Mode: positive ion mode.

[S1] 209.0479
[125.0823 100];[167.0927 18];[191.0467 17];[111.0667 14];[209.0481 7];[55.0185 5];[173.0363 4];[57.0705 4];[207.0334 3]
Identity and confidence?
Fragments with one fitting formula: 111.0667 C4H7N4+. RT 15.9 min.

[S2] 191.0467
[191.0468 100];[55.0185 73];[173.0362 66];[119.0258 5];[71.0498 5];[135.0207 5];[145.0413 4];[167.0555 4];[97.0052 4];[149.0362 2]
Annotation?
Best ion formula, uncertain: C7H12O4P+. (p = 0.61). RT 15.7 min.
Peak assignments: 55.0185 = C3H3O+ | 71.0498 = C4H7O+ | 97.0052 = CH6O3P+ | 135.0207 = C4H8O3P+ | 173.0362 = C7H10O3P+ | 191.0468 = C7H12O4P+ precursor

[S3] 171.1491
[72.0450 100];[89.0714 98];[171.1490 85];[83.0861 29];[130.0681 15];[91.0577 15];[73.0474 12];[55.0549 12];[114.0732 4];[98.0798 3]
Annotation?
C9H19N2O+; most likely C9H18N2O as [M+H]+. No structure assigned. (p = 0.88). RT 15.7 min.
Possible structures for C9H18N2O [M+H]+ (probability): 3-Cyclohexyl-1,1-dimethylurea, CN(C)C(=O)NC1CCCCC1, p=14% | none of these, p=86%
Peak assignments: 55.0549 = C4H7+ | 72.0450 = C3H6NO+ | 83.0861 = C6H11+ | 89.0714 = C3H9N2O+ | 171.1490 = C9H19N2O+ precursor

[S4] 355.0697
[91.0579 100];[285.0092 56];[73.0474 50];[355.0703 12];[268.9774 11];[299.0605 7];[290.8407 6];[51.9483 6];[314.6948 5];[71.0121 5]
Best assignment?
Likely siloxane background ion. (p = 0.95). RT 15.8 min.

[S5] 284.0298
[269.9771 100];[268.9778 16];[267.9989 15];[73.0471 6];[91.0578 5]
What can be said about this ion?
Likely inorganic or metal-containing ion. (p = 0.80). RT 15.8 min.

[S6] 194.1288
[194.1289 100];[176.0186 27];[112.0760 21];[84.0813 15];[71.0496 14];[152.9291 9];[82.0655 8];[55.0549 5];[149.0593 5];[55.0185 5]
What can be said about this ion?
The ion is C10H16N3O+. A better scan would help confirm this. (p = 0.97). RT 15.9 min.
Peak assignments: 55.0185 = C3H3O+ | 55.0549 = C4H7+ | 71.0496 = C4H7O+ | 82.0655 = C5H8N+ | 84.0813 = C5H10N+ | 112.0760 = C6H10NO+ | 194.1289 = C10H16N3O+ precursor

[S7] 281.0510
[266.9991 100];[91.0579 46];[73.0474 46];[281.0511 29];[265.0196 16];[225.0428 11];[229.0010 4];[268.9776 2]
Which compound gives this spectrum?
Likely siloxane background ion. (p = 0.95). RT 15.7 min.

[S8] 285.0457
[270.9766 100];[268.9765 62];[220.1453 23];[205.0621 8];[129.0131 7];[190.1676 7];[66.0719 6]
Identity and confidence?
Likely inorganic or metal-containing ion. A better scan would help confirm this. (p = 0.78). RT 15.8 min.

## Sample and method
Source given for the study: environmental samples
MS platform: Q Exactive HF
Preparation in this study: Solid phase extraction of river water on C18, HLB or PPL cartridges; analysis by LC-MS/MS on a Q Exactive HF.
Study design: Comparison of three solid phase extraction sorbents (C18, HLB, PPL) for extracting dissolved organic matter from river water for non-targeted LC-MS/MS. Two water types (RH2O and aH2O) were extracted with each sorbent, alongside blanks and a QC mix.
Material: river water dissolved organic matter
Extract: HLB solid phase extraction
Data set: Optimization of Solid Phase Extraction for non-targeted LC-MS/MS analysis of river dissolved organic matter
